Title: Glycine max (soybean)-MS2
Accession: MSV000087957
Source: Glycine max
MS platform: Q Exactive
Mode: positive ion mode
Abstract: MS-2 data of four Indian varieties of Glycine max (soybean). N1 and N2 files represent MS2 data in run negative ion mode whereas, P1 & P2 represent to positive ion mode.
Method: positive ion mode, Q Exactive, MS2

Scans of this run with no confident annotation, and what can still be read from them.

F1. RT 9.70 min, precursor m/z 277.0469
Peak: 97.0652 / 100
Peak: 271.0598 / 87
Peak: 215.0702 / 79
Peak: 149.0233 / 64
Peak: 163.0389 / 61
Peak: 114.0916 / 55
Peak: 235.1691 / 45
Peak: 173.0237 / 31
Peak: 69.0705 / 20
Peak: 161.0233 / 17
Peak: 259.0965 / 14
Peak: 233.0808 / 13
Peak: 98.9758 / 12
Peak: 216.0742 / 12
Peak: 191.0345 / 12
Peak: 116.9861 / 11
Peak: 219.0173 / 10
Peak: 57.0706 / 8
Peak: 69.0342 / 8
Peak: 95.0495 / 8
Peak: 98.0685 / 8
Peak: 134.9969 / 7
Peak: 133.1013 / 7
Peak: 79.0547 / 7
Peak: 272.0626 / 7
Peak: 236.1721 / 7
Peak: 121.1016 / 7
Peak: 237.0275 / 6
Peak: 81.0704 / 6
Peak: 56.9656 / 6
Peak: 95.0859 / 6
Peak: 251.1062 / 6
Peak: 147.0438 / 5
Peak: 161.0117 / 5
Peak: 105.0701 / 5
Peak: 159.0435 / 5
Tentative composition C12H14KO5+.

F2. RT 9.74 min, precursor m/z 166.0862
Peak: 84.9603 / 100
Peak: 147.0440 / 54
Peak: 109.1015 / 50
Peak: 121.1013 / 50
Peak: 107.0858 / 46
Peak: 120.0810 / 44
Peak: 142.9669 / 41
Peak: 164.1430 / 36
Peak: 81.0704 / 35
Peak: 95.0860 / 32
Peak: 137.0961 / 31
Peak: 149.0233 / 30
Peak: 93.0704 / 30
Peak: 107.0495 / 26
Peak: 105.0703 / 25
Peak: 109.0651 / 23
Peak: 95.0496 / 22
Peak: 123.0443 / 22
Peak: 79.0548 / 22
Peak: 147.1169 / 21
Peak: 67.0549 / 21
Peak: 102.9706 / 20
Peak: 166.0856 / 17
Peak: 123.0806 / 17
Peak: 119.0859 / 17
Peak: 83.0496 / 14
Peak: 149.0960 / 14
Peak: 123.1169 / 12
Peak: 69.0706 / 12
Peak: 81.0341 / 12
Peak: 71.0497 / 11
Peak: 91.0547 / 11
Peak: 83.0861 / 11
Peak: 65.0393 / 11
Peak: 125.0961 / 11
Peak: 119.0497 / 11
Tentative composition C9H12NO2+.

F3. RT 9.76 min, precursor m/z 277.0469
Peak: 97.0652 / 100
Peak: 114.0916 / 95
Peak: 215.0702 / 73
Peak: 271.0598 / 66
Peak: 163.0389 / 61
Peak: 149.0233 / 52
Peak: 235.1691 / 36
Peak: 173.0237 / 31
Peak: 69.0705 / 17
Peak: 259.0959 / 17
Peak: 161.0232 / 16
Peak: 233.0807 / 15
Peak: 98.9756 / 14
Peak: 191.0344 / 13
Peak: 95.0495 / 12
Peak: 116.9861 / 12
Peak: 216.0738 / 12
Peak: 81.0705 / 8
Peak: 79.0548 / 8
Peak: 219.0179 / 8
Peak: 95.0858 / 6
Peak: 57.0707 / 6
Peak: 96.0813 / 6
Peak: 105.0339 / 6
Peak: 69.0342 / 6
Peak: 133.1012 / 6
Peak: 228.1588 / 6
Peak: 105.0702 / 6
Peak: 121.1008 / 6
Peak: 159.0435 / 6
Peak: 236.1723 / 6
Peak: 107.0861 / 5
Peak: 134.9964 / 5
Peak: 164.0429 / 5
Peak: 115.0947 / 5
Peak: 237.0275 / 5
Tentative composition C12H14KO5+. Some main peaks are unassigned, so the spectrum may be mixed.

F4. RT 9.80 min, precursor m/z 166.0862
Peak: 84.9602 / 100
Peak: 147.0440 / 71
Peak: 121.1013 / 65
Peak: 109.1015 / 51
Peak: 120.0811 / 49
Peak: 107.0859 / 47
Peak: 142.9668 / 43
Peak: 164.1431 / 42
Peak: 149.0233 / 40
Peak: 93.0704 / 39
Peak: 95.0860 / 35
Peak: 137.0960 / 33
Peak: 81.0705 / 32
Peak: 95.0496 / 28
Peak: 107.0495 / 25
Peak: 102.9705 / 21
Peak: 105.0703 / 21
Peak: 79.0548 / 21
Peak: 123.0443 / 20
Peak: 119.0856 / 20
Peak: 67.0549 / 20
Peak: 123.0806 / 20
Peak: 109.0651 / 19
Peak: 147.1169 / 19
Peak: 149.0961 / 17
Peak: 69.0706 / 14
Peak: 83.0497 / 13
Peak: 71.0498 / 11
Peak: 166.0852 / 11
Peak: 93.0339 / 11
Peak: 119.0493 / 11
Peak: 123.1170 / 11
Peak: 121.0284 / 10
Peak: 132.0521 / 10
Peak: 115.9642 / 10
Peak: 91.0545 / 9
Tentative composition C9H12NO2+.

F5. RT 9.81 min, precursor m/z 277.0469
Peak: 97.0652 / 100 C6H9O+ (C6H5KO4 lost)
Peak: 215.0702 / 79
Peak: 114.0916 / 74
Peak: 163.0389 / 66 C9H7O3+ (C3H7KO2 lost)
Peak: 149.0232 / 57 C8H5O3+ (C4H9KO2 lost)
Peak: 271.0598 / 56
Peak: 173.0235 / 37
Peak: 235.1690 / 34
Peak: 69.0705 / 21 C5H9+
Peak: 259.0965 / 15
Peak: 161.0235 / 15 C9H5O3+ (C3H9KO2 lost)
Peak: 191.0347 / 13 C10H7O4+ (C2H7KO lost)
Peak: 216.0734 / 12
Peak: 233.0809 / 11
Peak: 98.9757 / 11
Peak: 95.0496 / 10 C6H7O+ (C6H7KO4 lost)
Peak: 81.0704 / 10 C6H9+ (C6H5KO5 lost)
Peak: 57.0706 / 9 C4H9+
Peak: 105.0337 / 9 C7H5O+ (C5H9KO4 lost)
Peak: 116.9861 / 9
Peak: 79.0548 / 8 C6H7+ (C6H7KO5 lost)
Peak: 159.0445 / 8 C10H7O2+ (C2H7KO3 lost)
Peak: 219.0179 / 8
Peak: 96.0810 / 8
Peak: 95.0859 / 8 C7H11+ (C5H3KO5 lost)
Peak: 107.0858 / 7 C8H11+ (C4H3KO5 lost)
Peak: 158.9967 / 7
Peak: 134.9965 / 6
Peak: 105.0701 / 6 C8H9+ (C4H5KO5 lost)
Peak: 147.0441 / 6 C9H7O2+ (C3H7KO3 lost)
Peak: 236.1726 / 6
Peak: 69.0343 / 6 C4H5O+
Peak: 93.0704 / 6 C7H9+ (C5H5KO5 lost)
Peak: 121.1011 / 6 C9H13+ (C3HKO5 lost)
Peak: 251.1063 / 6
Peak: 67.0548 / 6 C5H7+
Tentative composition C12H14KO5+. Estimated probability 0.64.

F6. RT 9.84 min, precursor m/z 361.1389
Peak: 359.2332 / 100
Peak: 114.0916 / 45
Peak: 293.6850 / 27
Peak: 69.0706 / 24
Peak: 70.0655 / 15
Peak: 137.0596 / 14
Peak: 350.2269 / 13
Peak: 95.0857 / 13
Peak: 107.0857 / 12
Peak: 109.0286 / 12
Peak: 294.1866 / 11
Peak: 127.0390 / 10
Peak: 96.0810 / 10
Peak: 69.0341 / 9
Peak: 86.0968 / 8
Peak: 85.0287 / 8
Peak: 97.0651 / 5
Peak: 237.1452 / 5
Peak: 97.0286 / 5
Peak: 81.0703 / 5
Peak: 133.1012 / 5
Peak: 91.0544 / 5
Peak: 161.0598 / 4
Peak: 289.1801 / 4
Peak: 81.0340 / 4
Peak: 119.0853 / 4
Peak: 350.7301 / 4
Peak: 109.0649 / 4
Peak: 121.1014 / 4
Tentative composition C18H21N2O6+. The call may need more than this one scan.

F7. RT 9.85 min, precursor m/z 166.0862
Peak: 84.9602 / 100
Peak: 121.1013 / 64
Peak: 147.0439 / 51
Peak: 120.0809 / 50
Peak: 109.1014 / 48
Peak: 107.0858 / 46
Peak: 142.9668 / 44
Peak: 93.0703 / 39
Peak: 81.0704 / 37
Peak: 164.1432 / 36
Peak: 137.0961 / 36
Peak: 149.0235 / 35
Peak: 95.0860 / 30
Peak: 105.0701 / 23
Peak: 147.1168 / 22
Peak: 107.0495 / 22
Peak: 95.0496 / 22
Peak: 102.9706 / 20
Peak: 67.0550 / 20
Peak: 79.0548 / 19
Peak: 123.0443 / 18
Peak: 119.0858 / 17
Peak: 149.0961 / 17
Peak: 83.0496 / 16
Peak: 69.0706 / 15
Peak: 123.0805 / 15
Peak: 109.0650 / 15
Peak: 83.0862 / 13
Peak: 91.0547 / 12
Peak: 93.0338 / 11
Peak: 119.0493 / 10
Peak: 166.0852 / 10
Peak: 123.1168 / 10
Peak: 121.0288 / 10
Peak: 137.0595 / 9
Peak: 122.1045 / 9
Tentative composition C9H12NO2+.

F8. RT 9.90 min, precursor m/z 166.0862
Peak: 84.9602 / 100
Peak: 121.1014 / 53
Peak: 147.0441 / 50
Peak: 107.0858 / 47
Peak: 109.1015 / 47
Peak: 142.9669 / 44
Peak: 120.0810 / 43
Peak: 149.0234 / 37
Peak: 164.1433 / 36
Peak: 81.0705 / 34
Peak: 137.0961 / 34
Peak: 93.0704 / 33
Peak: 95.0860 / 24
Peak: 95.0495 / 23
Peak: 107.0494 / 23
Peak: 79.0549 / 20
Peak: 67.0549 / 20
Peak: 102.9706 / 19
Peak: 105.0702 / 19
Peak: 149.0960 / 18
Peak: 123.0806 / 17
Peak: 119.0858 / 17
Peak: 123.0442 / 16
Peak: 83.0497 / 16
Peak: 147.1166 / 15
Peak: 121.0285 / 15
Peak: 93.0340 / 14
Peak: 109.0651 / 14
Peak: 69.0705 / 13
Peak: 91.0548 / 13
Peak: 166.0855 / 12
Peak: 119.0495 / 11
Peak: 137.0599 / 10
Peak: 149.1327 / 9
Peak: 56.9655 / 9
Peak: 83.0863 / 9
Tentative composition C9H12NO2+.
